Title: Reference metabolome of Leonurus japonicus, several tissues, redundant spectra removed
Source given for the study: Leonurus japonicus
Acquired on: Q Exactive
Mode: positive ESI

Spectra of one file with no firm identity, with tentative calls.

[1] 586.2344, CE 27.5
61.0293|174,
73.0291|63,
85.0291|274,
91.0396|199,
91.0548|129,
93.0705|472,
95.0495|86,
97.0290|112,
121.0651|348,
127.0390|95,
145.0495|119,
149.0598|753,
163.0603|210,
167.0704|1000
[M+NH4]+ of C23H36O16; a weak lead is CC(=O)OC1(C)CC(OC2OC(CO)C(O)C(O)C2O)C2(O)C=COC(OC3OC(CO)C(O)C(O)C3O)C12 or something close to it. Class: Prenol lipids.
Peak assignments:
  61.0293 C2H5O2+
  73.0291 C3H5O2+
  85.0291 C4H5O2+
  91.0396 C3H7O3+
  91.0548 C7H7+
  93.0705 C7H9+
  95.0495 C6H7O+
  97.0290 C5H5O2+
  121.0651 C8H9O+
  127.0390 C6H7O3+
  145.0495 C6H9O4+
  149.0598 C9H9O2+
  163.0603 C6H11O5+
  167.0704 C9H11O3+

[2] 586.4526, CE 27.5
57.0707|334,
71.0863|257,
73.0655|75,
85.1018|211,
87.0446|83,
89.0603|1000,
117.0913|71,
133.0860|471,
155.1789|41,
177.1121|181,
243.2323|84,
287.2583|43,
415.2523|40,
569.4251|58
[M+NH4]+ of C29H60O10; a weak lead is CCCCCCCCCCCOCCOCCOCCOCCOCCOCCOCCOCCOCCO or something close to it. Class: Organooxygen compounds.
Candidates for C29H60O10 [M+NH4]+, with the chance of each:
  0.62 CCCCCCCCCCCOCCOCCOCCOCCOCCOCCOCCOCCOCCO
  0.38 other
Peak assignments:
  57.0707 C4H9+
  71.0863 C5H11+
  73.0655 C4H9O+
  85.1018 C6H13+
  87.0446 C4H7O2+
  89.0603 C4H9O2+
  117.0913 C6H13O2+
  133.0860 C6H13O3+
  155.1789 C11H23+
  177.1121 C8H17O4+
  243.2323 C15H31O2+
  287.2583 C17H35O3+
  569.4251 C29H61O10+ loss of NH3

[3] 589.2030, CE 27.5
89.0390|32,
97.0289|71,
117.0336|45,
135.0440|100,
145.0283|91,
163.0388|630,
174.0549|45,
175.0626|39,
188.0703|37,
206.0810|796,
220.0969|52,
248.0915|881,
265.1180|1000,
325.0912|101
Fragments with one fitting formula: 97.0289 C5H5O2+. Ranked ion formulas (unconfirmed): C28H33N2O12+, score 0.26. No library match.

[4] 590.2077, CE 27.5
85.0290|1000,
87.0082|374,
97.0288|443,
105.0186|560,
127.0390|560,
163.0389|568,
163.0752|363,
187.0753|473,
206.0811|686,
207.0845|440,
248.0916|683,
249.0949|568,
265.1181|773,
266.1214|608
Tentative composition C25H36NO15+.
Peak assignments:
  85.0290 C4H5O2+
  87.0082 C3H3O3+
  97.0288 C5H5O2+
  105.0186 C3H5O4+
  127.0390 C6H7O3+
  163.0389 C9H7O3+
  163.0752 C10H11O2+
  187.0753 C12H11O2+
  206.0811 C11H12NO3+
  248.0916 C13H14NO4+

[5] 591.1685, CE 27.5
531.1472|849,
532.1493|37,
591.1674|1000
Tentative composition C26H32NaO14+.
Peak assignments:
  531.1472 C24H28NaO12+ loss of C2H4O2
  591.1674 C26H32NaO14+ precursor

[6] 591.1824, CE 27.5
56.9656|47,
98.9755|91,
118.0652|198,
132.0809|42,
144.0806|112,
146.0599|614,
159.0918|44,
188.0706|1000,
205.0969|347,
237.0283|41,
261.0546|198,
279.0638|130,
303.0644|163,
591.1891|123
Fragments with one fitting formula: 146.0599 C9H8NO+, 144.0806 C10H10N+, 118.0652 C8H8N+. No formula scored well. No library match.

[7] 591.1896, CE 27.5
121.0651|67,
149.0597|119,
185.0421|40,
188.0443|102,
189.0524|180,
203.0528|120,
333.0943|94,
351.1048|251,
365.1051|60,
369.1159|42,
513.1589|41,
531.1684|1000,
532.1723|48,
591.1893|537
[M+Na]+ of C23H36O16; a weak lead is CC(=O)OC1(C)CC(OC2OC(CO)C(O)C(O)C2O)C2(O)C=COC(OC3OC(CO)C(O)C(O)C3O)C12 or something close to it. Class: Prenol lipids.
Candidates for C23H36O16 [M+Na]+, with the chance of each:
  0.26 CC(=O)OC1(C)CC(OC2OC(CO)C(O)C(O)C2O)C2(O)C=COC(OC3OC(CO)C(O)C(O)C3O)C12
  0.05 CC(=O)OC1(C)CC(O)C2(O)C=COC(OC3OC(CO)C(OC4OC(CO)C(O)C(O)C4O)C(O)C3O)C12 (in silico)
  0.04 CC(=O)OC1(C)CC(O)C2(O)C=COC(OC3OC(CO)C(O)C(OC4OC(CO)C(O)C(O)C4O)C3O)C12 (in silico)
  0.65 other
Peak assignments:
  121.0651 C8H9O+
  149.0597 C9H9O2+
  185.0421 C6H10NaO5+
  188.0443 C9H9NaO3+•
  189.0524 C9H10NaO3+
  203.0528 C6H12NaO6+
  333.0943 C15H18NaO7+
  351.1048 C15H20NaO8+
  365.1051 C12H22NaO11+
  369.1159 C15H22NaO9+
  513.1589 C21H30NaO13+ loss of C2H6O3
  531.1684 C21H32NaO14+ loss of C2H4O2
  591.1893 C23H36NaO16+ precursor

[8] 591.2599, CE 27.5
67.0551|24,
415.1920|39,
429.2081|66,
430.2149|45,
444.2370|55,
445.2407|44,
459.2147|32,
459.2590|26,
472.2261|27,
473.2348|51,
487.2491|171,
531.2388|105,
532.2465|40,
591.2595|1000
Tentative composition C35H35N4O5+.
Candidates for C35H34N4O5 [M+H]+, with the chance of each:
  0.07 C=CC1=C(C)C2=NC1=CC1=NC(=Cc3[nH]c(c(=C(O)CC(=O)OC)c3C)=CC3=NC(=C2)C(C)=C3CCC(=O)O)C(C=C)=C1C
  0.05 C=Cc1c(C)c2cc3nc(c4c5nc(cc6[nH]c(cc1[nH]2)c(C)c6CC)C(C)=C5C(=O)OC(=O)C4)C1(CC1CC(=O)O)C3C
  0.88 other
Peak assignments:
  67.0551 C5H7+
  429.2081 C29H25N4+
  459.2147 C27H29N3O4+•
  473.2348 C31H29N4O+
  531.2388 C33H31N4O3+ loss of C2H4O2
  532.2465 C33H32N4O3+•
  591.2595 C35H35N4O5+ precursor

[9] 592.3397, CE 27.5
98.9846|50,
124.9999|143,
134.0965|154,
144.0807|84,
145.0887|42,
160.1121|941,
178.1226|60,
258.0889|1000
Fragments with one fitting formula: 160.1121 C11H14N+, 144.0807 C10H10N+, 134.0965 C9H12N+. No formula scored well. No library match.

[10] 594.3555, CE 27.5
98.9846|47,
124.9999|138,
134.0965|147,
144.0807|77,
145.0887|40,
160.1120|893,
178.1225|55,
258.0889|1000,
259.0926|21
Fragments with one fitting formula: 160.1120 C11H14N+, 144.0807 C10H10N+, 134.0965 C9H12N+. Ranked ion formulas (unconfirmed): C37H49NNaO4+, score 0.09. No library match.

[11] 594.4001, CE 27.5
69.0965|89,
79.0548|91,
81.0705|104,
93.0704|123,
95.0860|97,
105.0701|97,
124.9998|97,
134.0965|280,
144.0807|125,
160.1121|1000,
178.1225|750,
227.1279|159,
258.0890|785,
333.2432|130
Tentative composition C33H56NO8+.
Peak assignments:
  79.0548 C6H7+
  81.0705 C6H9+
  93.0704 C7H9+
  95.0860 C7H11+
  105.0701 C8H9+
  160.1121 C11H14N+
  178.1225 C11H16NO+
  227.1279 C12H19O4+
  258.0890 C15H14O4+•
  333.2432 C21H33O3+

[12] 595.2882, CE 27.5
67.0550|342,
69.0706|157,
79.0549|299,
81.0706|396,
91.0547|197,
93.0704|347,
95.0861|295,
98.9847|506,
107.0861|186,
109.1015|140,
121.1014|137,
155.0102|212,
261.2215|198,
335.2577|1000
Tentatively the lipid LPI 18:3 (C27H47O12P, [M+H]+).
Peak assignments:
  67.0550 C5H7+
  69.0706 C5H9+
  79.0549 C6H7+
  81.0706 C6H9+
  91.0547 C7H7+
  93.0704 C7H9+
  95.0861 C7H11+
  98.9847 H4O4P+
  107.0861 C8H11+
  109.1015 C8H13+
  121.1014 C9H13+
  155.0102 C3H8O5P+
  261.2215 C18H29O+
  335.2577 C21H35O3+

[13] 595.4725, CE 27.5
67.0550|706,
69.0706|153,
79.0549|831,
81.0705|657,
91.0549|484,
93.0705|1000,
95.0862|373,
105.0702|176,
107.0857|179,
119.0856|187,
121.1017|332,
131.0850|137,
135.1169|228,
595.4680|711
Fragments with one fitting formula: 135.1169 C10H15+, 121.1017 C9H13+, 119.0856 C9H11+, 107.0857 C8H11+, 105.0702 C8H9+, 95.0862 C7H11+, 93.0705 C7H9+, 91.0549 C7H7+, 81.0705 C6H9+. Commonly read as 91.0549 (benzyl or tropylium), though other structures fit. No formula scored well. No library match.

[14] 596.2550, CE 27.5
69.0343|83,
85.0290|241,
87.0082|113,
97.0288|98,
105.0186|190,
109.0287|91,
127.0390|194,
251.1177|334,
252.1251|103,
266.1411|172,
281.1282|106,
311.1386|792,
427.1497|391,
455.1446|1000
Fragments with one fitting formula: 127.0390 C6H7O3+, 109.0287 C6H5O2+, 105.0186 C3H5O4+, 97.0288 C5H5O2+, 87.0082 C3H3O3+, 85.0290 C4H5O2+. No formula scored well. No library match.

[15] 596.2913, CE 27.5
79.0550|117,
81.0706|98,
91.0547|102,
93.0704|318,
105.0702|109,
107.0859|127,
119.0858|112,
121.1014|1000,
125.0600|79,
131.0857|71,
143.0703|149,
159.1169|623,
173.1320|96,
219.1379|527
Tentative composition C26H46NO14+.
Peak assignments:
  79.0550 C6H7+
  81.0706 C6H9+
  91.0547 C7H7+
  93.0704 C7H9+
  105.0702 C8H9+
  107.0859 C8H11+
  119.0858 C9H11+
  121.1014 C9H13+
  125.0600 C7H9O2+
  131.0857 C10H11+
  143.0703 C7H11O3+
  159.1169 C12H15+
  173.1320 C13H17+
  219.1379 C14H19O2+

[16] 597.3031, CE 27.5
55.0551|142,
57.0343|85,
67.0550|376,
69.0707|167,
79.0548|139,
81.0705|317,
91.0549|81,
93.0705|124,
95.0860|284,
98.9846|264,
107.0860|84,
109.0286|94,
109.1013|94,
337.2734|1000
Tentatively the lipid LPI 18:2 (C27H49O12P, [M+H]+).
Peak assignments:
  55.0551 C4H7+
  57.0343 C3H5O+
  67.0550 C5H7+
  69.0707 C5H9+
  79.0548 C6H7+
  81.0705 C6H9+
  91.0549 C7H7+
  93.0705 C7H9+
  95.0860 C7H11+
  98.9846 H4O4P+
  107.0860 C8H11+
  109.0286 C6H5O2+
  109.1013 C8H13+
  337.2734 C21H37O3+

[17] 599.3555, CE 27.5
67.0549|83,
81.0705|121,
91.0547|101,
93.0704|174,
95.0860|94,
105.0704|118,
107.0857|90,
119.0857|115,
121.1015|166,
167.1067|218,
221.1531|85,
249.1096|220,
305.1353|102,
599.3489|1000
Fragments with one fitting formula: 121.1015 C9H13+, 119.0857 C9H11+, 107.0857 C8H11+, 105.0704 C8H9+, 95.0860 C7H11+, 93.0704 C7H9+, 91.0547 C7H7+, 81.0705 C6H9+. Commonly read as 91.0547 (benzyl or tropylium), though other structures fit. No formula scored well. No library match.

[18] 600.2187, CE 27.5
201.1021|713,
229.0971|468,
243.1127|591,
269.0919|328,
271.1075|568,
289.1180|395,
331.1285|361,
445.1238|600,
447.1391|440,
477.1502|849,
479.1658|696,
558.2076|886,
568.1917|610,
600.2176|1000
Losses from the precursor: C2H2O to 558.2076. Ranked ion formulas (unconfirmed): C29H34N3O11+, score 0.18. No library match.

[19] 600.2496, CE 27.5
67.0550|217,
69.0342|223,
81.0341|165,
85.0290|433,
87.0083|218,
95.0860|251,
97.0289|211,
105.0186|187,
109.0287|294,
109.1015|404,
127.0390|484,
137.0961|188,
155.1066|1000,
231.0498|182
Likely formula C24H38O16 ([M+NH4]+, ion C24H42NO16+).
Peak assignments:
  67.0550 C5H7+
  69.0342 C4H5O+
  81.0341 C5H5O+
  85.0290 C4H5O2+
  87.0083 C3H3O3+
  95.0860 C7H11+
  97.0289 C5H5O2+
  105.0186 C3H5O4+
  109.0287 C6H5O2+
  109.1015 C8H13+
  127.0390 C6H7O3+
  137.0961 C9H13O+
  155.1066 C9H15O2+
  231.0498 C9H11O7+

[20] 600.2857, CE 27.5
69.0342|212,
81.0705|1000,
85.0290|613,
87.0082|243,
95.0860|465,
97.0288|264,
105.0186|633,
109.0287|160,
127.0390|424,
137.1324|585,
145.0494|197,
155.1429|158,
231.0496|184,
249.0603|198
Tentative composition C25H46NO15+.
Peak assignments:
  69.0342 C4H5O+
  81.0705 C6H9+
  85.0290 C4H5O2+
  87.0082 C3H3O3+
  95.0860 C7H11+
  97.0288 C5H5O2+
  105.0186 C3H5O4+
  109.0287 C6H5O2+
  127.0390 C6H7O3+
  137.1324 C10H17+
  145.0494 C6H9O4+
  155.1429 C10H19O+
  231.0496 C9H11O7+
  249.0603 C9H13O8+

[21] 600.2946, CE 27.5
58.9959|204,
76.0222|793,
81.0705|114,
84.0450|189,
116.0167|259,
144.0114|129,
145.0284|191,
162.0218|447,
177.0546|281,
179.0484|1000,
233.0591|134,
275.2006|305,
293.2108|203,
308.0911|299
Tentative composition C28H46N3O9S+. Class: Carboxylic acids and derivatives.
Peak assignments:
  58.9959 C2H3S+
  76.0222 C2H6NS+
  81.0705 C6H9+
  84.0450 C4H6NO+
  116.0167 C4H6NOS+
  144.0114 C5H6NO2S+
  145.0284 C9H5O2+
  162.0218 C5H8NO3S+
  177.0546 C10H9O3+
  179.0484 C5H11N2O3S+
  275.2006 C18H27O2+
  293.2108 C18H29O3+
  308.0911 C10H18N3O6S+

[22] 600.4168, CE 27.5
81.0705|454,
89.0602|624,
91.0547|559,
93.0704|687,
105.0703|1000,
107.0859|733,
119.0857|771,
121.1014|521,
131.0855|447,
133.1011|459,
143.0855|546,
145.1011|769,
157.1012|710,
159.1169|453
Fragments with one fitting formula: 159.1169 C12H15+, 157.1012 C12H13+, 145.1011 C11H13+, 143.0855 C11H11+, 133.1011 C10H13+, 131.0855 C10H11+, 121.1014 C9H13+, 119.0857 C9H11+, 107.0859 C8H11+, 105.0703 C8H9+, 93.0704 C7H9+, 91.0547 C7H7+, 89.0602 C4H9O2+, 81.0705 C6H9+. Commonly read as 91.0547 (benzyl or tropylium), 89.0602 (polyethylene glycol unit), though other structures fit. No formula scored well. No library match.

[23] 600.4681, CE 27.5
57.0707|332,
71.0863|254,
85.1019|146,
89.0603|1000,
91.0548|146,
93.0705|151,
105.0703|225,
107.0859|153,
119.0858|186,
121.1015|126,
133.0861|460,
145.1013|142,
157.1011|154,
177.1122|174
Likely Polidocanol, CCCCCCCCCCCCOCCOCCOCCOCCOCCOCCOCCOCCOCCO or a close isomer (C30H62O10, [M+NH4]+). Class: Organooxygen compounds.
Candidates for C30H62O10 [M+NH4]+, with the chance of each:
  0.77 Polidocanol, CCCCCCCCCCCCOCCOCCOCCOCCOCCOCCOCCOCCOCCO
  0.23 other
Peak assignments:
  57.0707 C4H9+
  71.0863 C5H11+
  85.1019 C6H13+
  89.0603 C4H9O2+
  91.0548 C7H7+
  93.0705 C7H9+
  105.0703 C8H9+
  107.0859 C8H11+
  119.0858 C9H11+
  121.1015 C9H13+
  133.0861 C6H13O3+
  145.1013 C11H13+
  157.1011 C12H13+
  177.1122 C8H17O4+

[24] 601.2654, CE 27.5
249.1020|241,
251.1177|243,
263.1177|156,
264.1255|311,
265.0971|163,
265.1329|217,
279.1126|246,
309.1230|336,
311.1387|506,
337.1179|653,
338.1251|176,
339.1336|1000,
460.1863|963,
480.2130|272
No formula scored well. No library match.

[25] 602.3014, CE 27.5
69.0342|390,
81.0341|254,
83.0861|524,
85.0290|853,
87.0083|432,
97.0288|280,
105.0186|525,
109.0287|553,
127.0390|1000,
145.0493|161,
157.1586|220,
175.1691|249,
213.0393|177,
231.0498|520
Fragments with one fitting formula: 157.1586 C10H21O+, 127.0390 C6H7O3+, 109.0287 C6H5O2+, 105.0186 C3H5O4+, 97.0288 C5H5O2+, 87.0083 C3H3O3+, 85.0290 C4H5O2+, 83.0861 C6H11+, 81.0341 C5H5O+. No formula scored well. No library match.

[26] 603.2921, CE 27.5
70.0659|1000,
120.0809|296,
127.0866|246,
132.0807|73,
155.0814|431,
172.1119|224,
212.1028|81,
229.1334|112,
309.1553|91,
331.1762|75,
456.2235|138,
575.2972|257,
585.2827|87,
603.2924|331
Tentative composition C32H39N6O6+.
Candidates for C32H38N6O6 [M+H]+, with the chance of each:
  0.11 NCC(=O)N1CCCC1C(=O)NC(Cc1ccccc1)C(=O)NC(Cc1c[nH]c2ccccc12)C(=O)N1CCCC1C(=O)O (in silico)
  0.89 other
Peak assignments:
  70.0659 C4H8N+
  120.0809 C8H10N+
  127.0866 C6H11N2O+
  132.0807 C9H10N+
  155.0814 C7H11N2O2+
  172.1119 C12H14N+
  212.1028 C9H14N3O3+
  229.1334 C14H17N2O+
  309.1553 C14H21N4O4+
  331.1762 C17H23N4O3+
  456.2235 C23H30N5O5+
  575.2972 C31H39N6O5+ loss of CO
  585.2827 C32H37N6O5+ loss of H2O
  603.2924 C32H39N6O6+ precursor

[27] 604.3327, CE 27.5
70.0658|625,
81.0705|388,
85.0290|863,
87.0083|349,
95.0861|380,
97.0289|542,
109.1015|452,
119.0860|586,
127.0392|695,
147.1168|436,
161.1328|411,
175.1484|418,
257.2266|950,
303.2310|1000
Ion formula C29H50NO12+; adduct and structure open.
Peak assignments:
  81.0705 C6H9+
  85.0290 C4H5O2+
  87.0083 C3H3O3+
  95.0861 C7H11+
  97.0289 C5H5O2+
  109.1015 C8H13+
  119.0860 C9H11+
  127.0392 C6H7O3+
  147.1168 C11H15+
  161.1328 C12H17+
  175.1484 C13H19+
  257.2266 C19H29+

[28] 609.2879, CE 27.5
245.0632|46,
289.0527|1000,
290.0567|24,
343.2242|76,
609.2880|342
Tentative composition C29H46NaO12+.
Peak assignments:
  245.0632 C8H14NaO7+
  289.0527 C9H14NaO9+
  343.2242 C20H32NaO3+
  609.2880 C29H46NaO12+ precursor

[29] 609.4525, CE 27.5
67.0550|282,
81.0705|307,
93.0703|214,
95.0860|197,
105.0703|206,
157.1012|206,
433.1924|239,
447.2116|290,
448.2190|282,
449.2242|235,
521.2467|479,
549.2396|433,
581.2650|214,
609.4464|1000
Fragments with one fitting formula: 157.1012 C12H13+, 105.0703 C8H9+, 95.0860 C7H11+, 93.0703 C7H9+, 81.0705 C6H9+. No formula scored well. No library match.
